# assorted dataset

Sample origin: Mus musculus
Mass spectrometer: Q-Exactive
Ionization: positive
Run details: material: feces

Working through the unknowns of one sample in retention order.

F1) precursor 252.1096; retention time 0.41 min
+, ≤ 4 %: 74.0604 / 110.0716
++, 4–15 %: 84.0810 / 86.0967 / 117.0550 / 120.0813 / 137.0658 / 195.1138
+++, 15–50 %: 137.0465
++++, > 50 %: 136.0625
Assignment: [M+H]+ of C10H13N5O3; best candidate, uncertain: Deoxyadenosine, Nc1ncnc2c1ncn2C1CC(O)C(CO)O1.
Possible structures for C10H13N5O3 [M+H]+ (probability): Deoxyadenosine, Nc1ncnc2c1ncn2C1CC(O)C(CO)O1, p=0.68; something else, p=0.32
Assigned peaks: 84.0810 C5H10N+; 117.0550 C5H9O3+; 120.0813 C8H10N+; 136.0625 C5H6N5+; 137.0465 C5H5N4O+

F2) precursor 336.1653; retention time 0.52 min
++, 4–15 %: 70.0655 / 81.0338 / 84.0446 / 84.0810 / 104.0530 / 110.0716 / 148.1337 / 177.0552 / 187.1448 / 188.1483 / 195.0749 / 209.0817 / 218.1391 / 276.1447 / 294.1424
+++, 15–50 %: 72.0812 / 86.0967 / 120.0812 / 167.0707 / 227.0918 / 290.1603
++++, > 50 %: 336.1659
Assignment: Candidate ion formulas, none certain: C14H26NO8+ (80% of fragment height). Assuming C14H26NO8+: peaks explained: 290.1603 C13H24NO6+, 276.1447 C12H22NO6+, 227.0918 C11H15O5+, 218.1391 C10H20NO4+, 209.0817 C11H13O4+, 177.0552 C10H9O3+, 167.0707 C9H11O3+, 148.1337 C7H18NO2+, 120.0812 C8H10N+, 86.0967 C5H12N+, 84.0810 C5H10N+, 84.0446 C4H6NO+, 81.0338 C5H5O+, 72.0812 C4H10N+, 70.0655 C4H8N+. Losses from the precursor: CH2O2 to 290.1603, C2H4O2 to 276.1447.

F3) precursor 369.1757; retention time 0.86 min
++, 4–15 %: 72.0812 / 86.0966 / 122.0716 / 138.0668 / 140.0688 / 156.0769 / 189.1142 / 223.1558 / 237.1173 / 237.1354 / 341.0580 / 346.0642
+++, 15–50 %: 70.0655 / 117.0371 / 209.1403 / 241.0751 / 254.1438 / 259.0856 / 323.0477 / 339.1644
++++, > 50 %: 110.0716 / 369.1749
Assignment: Likely formula C14H26N4O6 ([M+Na]+, ion C14H26N4NaO6+). This ion alone may not settle the call.
Assigned peaks: 70.0655 C4H8N+; 72.0812 C4H10N+; 86.0966 C5H12N+; 110.0716 C5H8N3+; 122.0716 C6H8N3+; 138.0668 C6H8N3O+; 140.0688 C5H11NNaO2+; 156.0769 C6H10N3O2+; 189.1142 C10H13N4+; 209.1403 C10H17N4O+; 223.1558 C11H19N4O+; 237.1354 C11H17N4O2+; 339.1644 C13H24N4NaO5+ loss of CH2O; 369.1749 C14H26N4NaO6+ (precursor)

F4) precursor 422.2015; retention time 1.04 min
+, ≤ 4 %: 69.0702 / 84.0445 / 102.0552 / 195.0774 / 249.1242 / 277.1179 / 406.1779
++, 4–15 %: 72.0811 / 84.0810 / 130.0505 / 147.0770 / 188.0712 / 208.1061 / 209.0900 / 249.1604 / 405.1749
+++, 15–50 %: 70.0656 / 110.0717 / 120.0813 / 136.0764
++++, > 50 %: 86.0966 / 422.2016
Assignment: Losses from the precursor: NH3 to 405.1749. Fragments with one fitting formula: 147.0770 C5H11N2O3+, 136.0764 C8H10NO+, 130.0505 C5H8NO3+, 120.0813 C8H10N+, 110.0717 C5H8N3+, 102.0552 C4H8NO2+, 86.0966 C5H12N+, 84.0810 C5H10N+, 72.0811 C4H10N+, 70.0656 C4H8N+. Possible markers: 136.0764 (tyrosine immonium), 120.0813 (phenylalanine immonium), 110.0717 (histidine immonium).

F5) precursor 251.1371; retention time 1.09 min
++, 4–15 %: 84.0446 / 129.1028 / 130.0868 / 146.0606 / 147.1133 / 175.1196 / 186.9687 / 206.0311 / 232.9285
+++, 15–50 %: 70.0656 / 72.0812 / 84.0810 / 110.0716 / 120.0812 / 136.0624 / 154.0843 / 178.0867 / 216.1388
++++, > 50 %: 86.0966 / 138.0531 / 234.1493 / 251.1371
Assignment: Ion formula probably C11H20N2NaO3+.
Assigned peaks: 70.0656 C4H8N+; 72.0812 C4H10N+; 84.0446 C4H6NO+; 84.0810 C5H10N+; 86.0966 C5H12N+; 120.0812 C8H10N+; 129.1028 C6H13N2O+; 130.0868 C6H12NO2+; 138.0531 C5H9NNaO2+; 146.0606 C9H8NO+; 147.1133 C6H15N2O2+; 154.0843 C6H13NNaO2+ loss of C5H7NO; 178.0867 C10H12NO2+ loss of CH8NNaO; 251.1371 C11H20N2NaO3+ (precursor)

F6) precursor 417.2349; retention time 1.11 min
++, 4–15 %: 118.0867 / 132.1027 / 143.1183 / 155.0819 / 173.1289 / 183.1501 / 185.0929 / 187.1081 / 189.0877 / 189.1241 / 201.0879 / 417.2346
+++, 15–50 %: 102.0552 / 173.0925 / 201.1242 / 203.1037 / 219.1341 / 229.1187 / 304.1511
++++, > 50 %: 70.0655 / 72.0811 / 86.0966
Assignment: Likely formula C18H32N4O7 ([M+H]+, ion C18H33N4O7+).
Assigned peaks: 70.0655 C4H8N+; 72.0811 C4H10N+; 86.0966 C5H12N+; 102.0552 C4H8NO2+; 118.0867 C5H12NO2+; 132.1027 C6H14NO2+; 143.1183 C7H15N2O+; 155.0819 C7H11N2O2+; 173.0925 C7H13N2O3+; 173.1289 C8H17N2O2+; 183.1501 C10H19N2O+; 185.0929 C8H13N2O3+; 187.1081 C8H15N2O3+; 189.0877 C7H13N2O4+; 189.1241 C8H17N2O3+; 201.0879 C8H13N2O4+; 201.1242 C9H17N2O3+; 203.1037 C8H15N2O4+; 219.1341 C9H19N2O4+; 229.1187 C10H17N2O4+; 304.1511 C12H22N3O6+; 417.2346 C18H33N4O7+ (precursor)

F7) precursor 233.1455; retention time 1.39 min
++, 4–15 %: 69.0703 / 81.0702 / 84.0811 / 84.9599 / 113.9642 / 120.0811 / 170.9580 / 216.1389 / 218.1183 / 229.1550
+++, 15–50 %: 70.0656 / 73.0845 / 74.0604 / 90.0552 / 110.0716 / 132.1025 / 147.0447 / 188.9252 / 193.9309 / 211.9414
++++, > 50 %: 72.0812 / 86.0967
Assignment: Fragments with one fitting formula: 70.0656 C4H8N+. Possible markers: 70.0656 (proline immonium).

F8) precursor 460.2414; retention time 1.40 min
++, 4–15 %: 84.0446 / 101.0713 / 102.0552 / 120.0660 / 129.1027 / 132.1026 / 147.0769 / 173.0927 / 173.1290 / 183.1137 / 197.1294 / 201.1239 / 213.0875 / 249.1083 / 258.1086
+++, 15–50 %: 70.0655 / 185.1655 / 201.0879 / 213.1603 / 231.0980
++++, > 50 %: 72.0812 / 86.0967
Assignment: Likely formula C19H33N5O8 ([M+H]+, ion C19H34N5O8+).
Assigned peaks: 70.0655 C4H8N+; 72.0812 C4H10N+; 84.0446 C4H6NO+; 86.0967 C5H12N+; 101.0713 C4H9N2O+; 102.0552 C4H8NO2+; 120.0660 C4H10NO3+; 129.1027 C6H13N2O+; 132.1026 C6H14NO2+; 147.0769 C5H11N2O3+; 173.0927 C7H13N2O3+; 173.1290 C8H17N2O2+; 183.1137 C9H15N2O2+; 185.1655 C10H21N2O+; 197.1294 C10H17N2O2+; 201.0879 C8H13N2O4+; 201.1239 C9H17N2O3+; 213.0875 C9H13N2O4+; 213.1603 C11H21N2O2+; 231.0980 C9H15N2O5+; 249.1083 C9H17N2O6+; 258.1086 C10H16N3O5+

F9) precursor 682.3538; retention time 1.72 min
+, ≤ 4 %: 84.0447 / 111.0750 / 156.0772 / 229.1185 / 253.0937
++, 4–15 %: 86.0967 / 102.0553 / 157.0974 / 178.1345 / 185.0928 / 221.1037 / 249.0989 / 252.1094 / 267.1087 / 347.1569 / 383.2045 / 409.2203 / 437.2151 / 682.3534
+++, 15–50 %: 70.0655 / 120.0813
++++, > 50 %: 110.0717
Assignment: Likely formula C29H47N9O10 ([M+H]+, ion C29H48N9O10+).
Assigned peaks: 70.0655 C4H8N+; 86.0967 C5H12N+; 102.0553 C4H8NO2+; 110.0717 C5H8N3+; 120.0813 C8H10N+; 157.0974 C7H13N2O2+; 178.1345 C10H16N3+; 185.0928 C8H13N2O3+; 221.1037 C10H13N4O2+; 249.0989 C11H13N4O3+; 347.1569 C13H23N4O7+; 682.3534 C29H48N9O10+ (precursor)

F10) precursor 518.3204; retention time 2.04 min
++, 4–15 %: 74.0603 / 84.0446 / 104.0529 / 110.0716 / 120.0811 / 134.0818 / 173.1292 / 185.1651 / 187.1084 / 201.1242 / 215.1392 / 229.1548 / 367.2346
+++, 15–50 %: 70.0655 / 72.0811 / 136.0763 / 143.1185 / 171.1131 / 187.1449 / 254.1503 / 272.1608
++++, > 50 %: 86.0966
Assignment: Ion formula probably C23H44N5O8+.
Assigned peaks: 70.0655 C4H8N+; 72.0811 C4H10N+; 74.0603 C3H8NO+; 84.0446 C4H6NO+; 86.0966 C5H12N+; 110.0716 C5H8N3+; 120.0811 C8H10N+; 134.0818 C5H12NO3+; 136.0763 C8H10NO+; 143.1185 C7H15N2O+; 171.1131 C8H15N2O2+; 173.1292 C8H17N2O2+; 185.1651 C10H21N2O+; 187.1084 C8H15N2O3+; 187.1449 C9H19N2O2+; 201.1242 C9H17N2O3+; 215.1392 C10H19N2O3+; 229.1548 C11H21N2O3+; 254.1503 C12H20N3O3+; 272.1608 C12H22N3O4+

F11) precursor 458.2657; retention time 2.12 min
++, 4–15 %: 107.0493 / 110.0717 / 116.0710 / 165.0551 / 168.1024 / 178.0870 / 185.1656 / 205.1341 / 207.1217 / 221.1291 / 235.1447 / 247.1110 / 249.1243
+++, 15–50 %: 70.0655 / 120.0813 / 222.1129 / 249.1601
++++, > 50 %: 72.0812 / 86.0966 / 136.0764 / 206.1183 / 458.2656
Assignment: Candidate ion formulas, none certain: C25H36N3O5+ (100% of fragment height). Top candidate: [M+H]+ of C25H35N3O5. Assuming C25H36N3O5+: peaks explained: 249.1601 C14H21N2O2+, 249.1243 C13H17N2O3+, 235.1447 C13H19N2O2+, 222.1129 C12H16NO3+, 221.1291 C12H17N2O2+, 206.1183 C12H16NO2+, 205.1341 C12H17N2O+, 185.1656 C10H21N2O+, 178.0870 C10H12NO2+, 168.1024 C9H14NO2+, 165.0551 C9H9O3+, 136.0764 C8H10NO+, 120.0813 C8H10N+, 116.0710 C5H10NO2+, 110.0717 C5H8N3+, 107.0493 C7H7O+, 86.0966 C5H12N+, 72.0812 C4H10N+, 70.0655 C4H8N+.

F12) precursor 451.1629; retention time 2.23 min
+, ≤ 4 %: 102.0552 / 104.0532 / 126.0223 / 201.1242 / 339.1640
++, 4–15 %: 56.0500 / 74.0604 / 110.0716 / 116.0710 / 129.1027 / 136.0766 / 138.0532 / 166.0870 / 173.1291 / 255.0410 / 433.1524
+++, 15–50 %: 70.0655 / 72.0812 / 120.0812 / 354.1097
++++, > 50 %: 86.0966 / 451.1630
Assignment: Candidate ion formulas, none certain: C23H23N4O6+ (95% of fragment height). Fragments with one fitting formula: 173.1291 C8H17N2O2+, 136.0766 C8H10NO+, 129.1027 C6H13N2O+, 120.0812 C8H10N+, 116.0710 C5H10NO2+, 110.0716 C5H8N3+, 102.0552 C4H8NO2+, 86.0966 C5H12N+, 74.0604 C3H8NO+, 72.0812 C4H10N+, 70.0655 C4H8N+, 56.0500 C3H6N+. Possible markers: 136.0766 (tyrosine immonium), 120.0812 (phenylalanine immonium), 86.0966 (leucine or isoleucine immonium).

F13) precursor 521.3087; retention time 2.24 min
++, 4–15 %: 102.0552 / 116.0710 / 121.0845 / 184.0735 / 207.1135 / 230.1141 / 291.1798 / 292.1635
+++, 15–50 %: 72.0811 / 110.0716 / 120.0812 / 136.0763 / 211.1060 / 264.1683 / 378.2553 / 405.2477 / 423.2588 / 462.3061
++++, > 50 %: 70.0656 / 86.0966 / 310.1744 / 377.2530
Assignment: Fragments with one fitting formula: 136.0763 C8H10NO+, 120.0812 C8H10N+, 116.0710 C5H10NO2+, 110.0716 C5H8N3+, 102.0552 C4H8NO2+, 86.0966 C5H12N+, 72.0811 C4H10N+, 70.0656 C4H8N+. Possible markers: 136.0763 (tyrosine immonium), 120.0812 (phenylalanine immonium), 110.0716 (histidine immonium).

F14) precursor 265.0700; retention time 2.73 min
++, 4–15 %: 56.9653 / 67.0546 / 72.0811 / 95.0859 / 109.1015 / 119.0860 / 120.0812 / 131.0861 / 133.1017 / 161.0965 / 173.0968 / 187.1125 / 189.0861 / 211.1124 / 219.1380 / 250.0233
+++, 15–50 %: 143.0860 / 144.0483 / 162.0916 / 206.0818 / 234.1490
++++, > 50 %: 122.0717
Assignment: The ion is C12H10N4NaO2+. This ion alone may not settle the call.

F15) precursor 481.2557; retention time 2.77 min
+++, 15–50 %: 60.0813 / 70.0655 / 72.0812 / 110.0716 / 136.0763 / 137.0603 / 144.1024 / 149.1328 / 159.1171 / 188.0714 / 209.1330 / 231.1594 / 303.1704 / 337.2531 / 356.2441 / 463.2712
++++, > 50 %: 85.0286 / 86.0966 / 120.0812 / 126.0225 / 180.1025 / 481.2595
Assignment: Likely formula C21H40N2O8S ([M+H]+, ion C21H41N2O8S+).
Possible structures for C21H40N2O8S [M+H]+ (probability): C[N+](C)(C)CC(CC(=O)[O-])OC(=O)CCCCCCCCCCC(=O)NCCS(=O)(=O)O (in silico), p=0.21; something else, p=0.79
Assigned peaks: 60.0813 C3H10N+; 70.0655 C4H8N+; 72.0812 C4H10N+; 85.0286 C4H5O2+; 86.0966 C5H12N+; 120.0812 C8H10N+; 126.0225 C2H8NO3S+; 136.0763 C8H10NO+; 137.0603 C8H9O2+; 144.1024 C7H14NO2+; 149.1328 C11H17+; 159.1171 C12H15+; 180.1025 C10H14NO2+; 188.0714 C11H10NO2+; 231.1594 C12H23O4+; 337.2531 C16H37N2O3S+; 356.2441 C19H34NO5+; 481.2595 C21H41N2O8S+ (precursor)

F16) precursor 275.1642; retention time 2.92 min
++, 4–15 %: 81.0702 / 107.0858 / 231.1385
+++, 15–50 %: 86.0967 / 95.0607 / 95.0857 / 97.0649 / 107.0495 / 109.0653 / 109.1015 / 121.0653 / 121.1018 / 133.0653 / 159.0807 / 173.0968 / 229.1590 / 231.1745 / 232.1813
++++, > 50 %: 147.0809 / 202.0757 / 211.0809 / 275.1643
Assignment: Losses from the precursor: CO2 to 231.1745, CH2O2 to 229.1590. Fragments with one fitting formula: 121.1018 C9H13+, 121.0653 C8H9O+, 109.1015 C8H13+, 109.0653 C7H9O+, 107.0858 C8H11+, 107.0495 C7H7O+, 97.0649 C6H9O+, 95.0857 C7H11+, 95.0607 C5H7N2+, 86.0967 C5H12N+, 81.0702 C6H9+. Possible markers: 86.0967 (leucine or isoleucine immonium).

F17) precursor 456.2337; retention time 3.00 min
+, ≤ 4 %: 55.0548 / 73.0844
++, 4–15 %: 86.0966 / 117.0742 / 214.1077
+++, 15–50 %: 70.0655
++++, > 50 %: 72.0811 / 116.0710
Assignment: Candidate ion formulas, none certain: C21H34N3O8+ (89% of fragment height). Fragments with one fitting formula: 116.0710 C5H10NO2+, 86.0966 C5H12N+, 72.0811 C4H10N+, 70.0655 C4H8N+. Possible markers: 70.0655 (proline immonium).

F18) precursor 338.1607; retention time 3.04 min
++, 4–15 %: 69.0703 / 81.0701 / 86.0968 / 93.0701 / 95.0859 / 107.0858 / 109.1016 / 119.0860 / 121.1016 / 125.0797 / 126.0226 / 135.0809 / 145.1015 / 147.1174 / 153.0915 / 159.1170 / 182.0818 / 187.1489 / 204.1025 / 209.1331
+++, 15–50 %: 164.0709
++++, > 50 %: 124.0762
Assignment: Likely formula C17H23NO6 ([M+H]+, ion C17H24NO6+).
Assigned peaks: 69.0703 C5H9+; 81.0701 C6H9+; 86.0968 C5H12N+; 93.0701 C7H9+; 95.0859 C7H11+; 107.0858 C8H11+; 109.1016 C8H13+; 119.0860 C9H11+; 121.1016 C9H13+; 124.0762 C7H10NO+; 135.0809 C9H11O+; 145.1015 C11H13+; 147.1174 C11H15+; 153.0915 C9H13O2+; 159.1170 C12H15+; 164.0709 C9H10NO2+; 182.0818 C9H12NO3+; 187.1489 C14H19+; 204.1025 C12H14NO2+; 209.1331 C16H17+

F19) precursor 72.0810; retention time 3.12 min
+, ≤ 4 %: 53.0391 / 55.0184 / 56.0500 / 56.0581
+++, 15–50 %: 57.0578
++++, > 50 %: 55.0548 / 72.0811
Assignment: The ion is C4H10N+.
Assigned peaks: 55.0548 C4H7+ loss of NH3; 72.0811 C4H10N+ (precursor)

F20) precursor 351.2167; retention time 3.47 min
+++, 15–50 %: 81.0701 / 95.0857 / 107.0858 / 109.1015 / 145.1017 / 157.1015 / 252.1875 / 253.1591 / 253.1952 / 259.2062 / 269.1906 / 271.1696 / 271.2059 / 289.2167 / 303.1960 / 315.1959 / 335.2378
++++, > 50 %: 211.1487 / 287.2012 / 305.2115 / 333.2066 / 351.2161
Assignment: Likely formula C20H30O5 ([M+H]+, ion C20H31O5+).
Possible structures for C20H30O5 [M+H]+ (probability): CC1C2=CC(=O)OC2(O)CC2C1C(O)CC1C(C)(CO)CCCC21C, p=0.22; something else, p=0.78
Assigned peaks: 81.0701 C6H9+; 95.0857 C7H11+; 107.0858 C8H11+; 109.1015 C8H13+; 145.1017 C11H13+; 157.1015 C12H13+; 252.1875 C19H24+•; 253.1591 C18H21O+ loss of C2H10O4; 253.1952 C19H25+ loss of CH6O5; 259.2062 C18H27O+ loss of C2H4O4; 269.1906 C19H25O+ loss of CH6O4; 271.1696 C18H23O2+ loss of C2H8O3; 271.2059 C19H27O+ loss of CH4O4; 287.2012 C19H27O2+ loss of CH2O2 + H2O; 289.2167 C19H29O2+ loss of CH2O3; 303.1960 C19H27O3+ loss of CH4O2; 305.2115 C19H29O3+ loss of CH2O2; 315.1959 C20H27O3+ loss of 2 H2O; 333.2066 C20H29O4+ loss of H2O; 351.2161 C20H31O5+ (precursor)

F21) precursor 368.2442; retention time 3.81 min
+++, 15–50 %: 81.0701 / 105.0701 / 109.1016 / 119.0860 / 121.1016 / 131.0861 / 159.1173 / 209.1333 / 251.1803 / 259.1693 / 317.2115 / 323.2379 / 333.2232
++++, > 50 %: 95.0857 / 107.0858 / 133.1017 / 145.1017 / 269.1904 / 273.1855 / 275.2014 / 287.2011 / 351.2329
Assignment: Likely formula C20H30O5 ([M+NH4]+, ion C20H34NO5+).
Assigned peaks: 81.0701 C6H9+; 95.0857 C7H11+; 105.0701 C8H9+; 107.0858 C8H11+; 109.1016 C8H13+; 119.0860 C9H11+; 121.1016 C9H13+; 131.0861 C10H11+; 133.1017 C10H13+; 145.1017 C11H13+; 159.1173 C12H15+; 251.1803 C19H23+; 259.1693 C17H23O2+; 269.1904 C19H25O+ loss of CH9NO4; 273.1855 C18H25O2+ loss of C2H9NO3; 275.2014 C18H27O2+ loss of C2H7NO3; 287.2011 C19H27O2+ loss of CH7NO3

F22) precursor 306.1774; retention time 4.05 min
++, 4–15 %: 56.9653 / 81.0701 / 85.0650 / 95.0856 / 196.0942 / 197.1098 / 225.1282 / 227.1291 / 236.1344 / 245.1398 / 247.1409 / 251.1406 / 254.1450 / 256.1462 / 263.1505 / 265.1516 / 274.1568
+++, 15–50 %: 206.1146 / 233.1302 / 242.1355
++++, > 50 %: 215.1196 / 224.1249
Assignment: Fragments with one fitting formula: 95.0856 C7H11+, 85.0650 C5H9O+, 81.0701 C6H9+.
